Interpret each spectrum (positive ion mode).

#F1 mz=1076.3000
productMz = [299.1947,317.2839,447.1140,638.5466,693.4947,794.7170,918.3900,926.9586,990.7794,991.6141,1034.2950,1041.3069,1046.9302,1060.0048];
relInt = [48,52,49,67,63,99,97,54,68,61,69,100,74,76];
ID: Neutral losses: C2H2O to 1034.2950. Retention time: 20.2 min.

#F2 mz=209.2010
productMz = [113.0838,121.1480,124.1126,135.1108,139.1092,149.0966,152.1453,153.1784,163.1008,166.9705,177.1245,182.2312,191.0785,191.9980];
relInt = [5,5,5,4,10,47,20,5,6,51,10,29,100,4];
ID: Small ions: 124.1126 C8H14N+. Retention time: 19.4 min.

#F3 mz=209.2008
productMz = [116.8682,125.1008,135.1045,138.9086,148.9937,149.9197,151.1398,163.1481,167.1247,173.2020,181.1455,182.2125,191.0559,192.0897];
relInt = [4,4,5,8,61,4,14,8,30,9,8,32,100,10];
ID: Small ions: 173.2020 C10H25N2+, 163.1481 C12H19+. Retention time: 18.0 min.

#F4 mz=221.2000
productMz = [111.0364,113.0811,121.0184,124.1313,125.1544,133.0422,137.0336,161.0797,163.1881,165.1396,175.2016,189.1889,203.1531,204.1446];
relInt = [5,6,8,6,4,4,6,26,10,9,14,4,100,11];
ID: No confident match or formula. Retention time: 9.6 min.

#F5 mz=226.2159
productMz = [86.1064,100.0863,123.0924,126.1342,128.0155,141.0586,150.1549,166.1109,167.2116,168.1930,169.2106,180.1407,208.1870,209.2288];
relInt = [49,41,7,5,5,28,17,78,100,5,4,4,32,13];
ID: Unknown. Retention time: 22.3 min.

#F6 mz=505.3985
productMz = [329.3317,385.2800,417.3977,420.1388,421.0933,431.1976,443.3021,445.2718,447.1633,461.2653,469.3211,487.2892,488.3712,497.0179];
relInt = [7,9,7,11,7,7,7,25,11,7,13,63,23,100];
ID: Best ion formula, uncertain: C30H53N2O4+. A better scan would help confirm this. Some main peaks are unassigned, so the spectrum may be mixed. Retention time: 14.7 min.

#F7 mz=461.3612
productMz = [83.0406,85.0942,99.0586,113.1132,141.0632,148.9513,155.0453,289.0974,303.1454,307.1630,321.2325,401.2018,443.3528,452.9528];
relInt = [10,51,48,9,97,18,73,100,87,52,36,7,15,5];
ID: Best ion formula, uncertain: C29H49O4+. A better scan would help confirm this. Some main peaks are unassigned, so the spectrum may be mixed. Retention time: 21.6 min.

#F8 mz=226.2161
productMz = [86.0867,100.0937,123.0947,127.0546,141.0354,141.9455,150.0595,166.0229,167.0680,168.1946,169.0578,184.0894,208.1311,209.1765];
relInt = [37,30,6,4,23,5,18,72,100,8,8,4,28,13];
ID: Best ion formula, uncertain: C14H28NO+. A better scan would help confirm this. Some main peaks are unassigned, so the spectrum may be mixed. Retention time: 20.6 min.

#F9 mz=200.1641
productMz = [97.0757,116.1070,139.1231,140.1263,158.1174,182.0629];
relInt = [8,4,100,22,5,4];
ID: Best ion formula, uncertain: C11H22NO2+. The call may need more than this one scan. Retention time: 26.6 min.

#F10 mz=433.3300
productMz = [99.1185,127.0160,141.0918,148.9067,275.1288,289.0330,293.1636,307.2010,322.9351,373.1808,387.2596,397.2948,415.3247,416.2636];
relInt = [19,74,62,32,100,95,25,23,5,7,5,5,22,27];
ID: Best ion formula, uncertain: C27H45O4+. Some main peaks are unassigned, so the spectrum may be mixed. Retention time: 18.4 min.

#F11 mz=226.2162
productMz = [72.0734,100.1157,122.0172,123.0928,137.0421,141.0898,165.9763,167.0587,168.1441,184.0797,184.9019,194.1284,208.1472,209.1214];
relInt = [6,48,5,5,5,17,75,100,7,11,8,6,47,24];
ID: Best ion formula, uncertain: C14H28NO+. A better scan would help confirm this. Some main peaks are unassigned, so the spectrum may be mixed. Retention time: 7.9 min.

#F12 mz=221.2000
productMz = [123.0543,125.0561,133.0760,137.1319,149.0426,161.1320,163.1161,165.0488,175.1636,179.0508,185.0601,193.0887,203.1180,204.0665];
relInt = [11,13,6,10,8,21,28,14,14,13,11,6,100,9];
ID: Small ions: 161.1320 C12H17+, 137.1319 C10H17+. Retention time: 6.3 min.

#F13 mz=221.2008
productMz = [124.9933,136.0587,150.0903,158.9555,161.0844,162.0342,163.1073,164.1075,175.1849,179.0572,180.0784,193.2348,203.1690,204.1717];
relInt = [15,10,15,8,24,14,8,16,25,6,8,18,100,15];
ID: Best ion formula, uncertain: C14H25N2+. Some main peaks are unassigned, so the spectrum may be mixed. Retention time: 26.1 min.

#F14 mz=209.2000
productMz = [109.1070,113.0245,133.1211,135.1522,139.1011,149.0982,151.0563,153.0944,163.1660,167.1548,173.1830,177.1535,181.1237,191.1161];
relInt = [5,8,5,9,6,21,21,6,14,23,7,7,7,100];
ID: Small ions: 167.1548 C10H19N2+. Retention time: 5.7 min.

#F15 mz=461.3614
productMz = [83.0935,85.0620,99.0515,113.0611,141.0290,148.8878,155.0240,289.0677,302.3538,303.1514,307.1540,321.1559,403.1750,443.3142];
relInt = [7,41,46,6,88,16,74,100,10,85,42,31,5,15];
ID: Ion formula C29H49O4+; adduct and structure open. A better scan would help confirm this. Some main peaks are unassigned, so the spectrum may be mixed. Retention time: 23.5 min.

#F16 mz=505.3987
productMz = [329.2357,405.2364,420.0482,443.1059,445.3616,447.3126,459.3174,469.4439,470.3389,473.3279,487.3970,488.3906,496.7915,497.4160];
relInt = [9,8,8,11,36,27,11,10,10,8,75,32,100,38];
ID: Best ion formula, uncertain: C30H53N2O4+. Some main peaks are unassigned, so the spectrum may be mixed. Retention time: 19.0 min.

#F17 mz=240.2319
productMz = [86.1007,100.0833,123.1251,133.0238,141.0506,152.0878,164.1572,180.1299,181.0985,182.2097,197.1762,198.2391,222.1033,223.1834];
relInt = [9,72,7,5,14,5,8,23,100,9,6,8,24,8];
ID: Best ion formula, uncertain: C15H30NO+. Some main peaks are unassigned, so the spectrum may be mixed. Retention time: 8.2 min.

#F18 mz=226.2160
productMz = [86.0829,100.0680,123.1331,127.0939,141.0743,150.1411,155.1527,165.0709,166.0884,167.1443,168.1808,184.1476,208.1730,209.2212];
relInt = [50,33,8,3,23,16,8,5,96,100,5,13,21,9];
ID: Best ion formula, uncertain: C14H28NO+. Some main peaks are unassigned, so the spectrum may be mixed. Retention time: 29.0 min.

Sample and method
Acquired on: LTQ Velos ETD
Sample: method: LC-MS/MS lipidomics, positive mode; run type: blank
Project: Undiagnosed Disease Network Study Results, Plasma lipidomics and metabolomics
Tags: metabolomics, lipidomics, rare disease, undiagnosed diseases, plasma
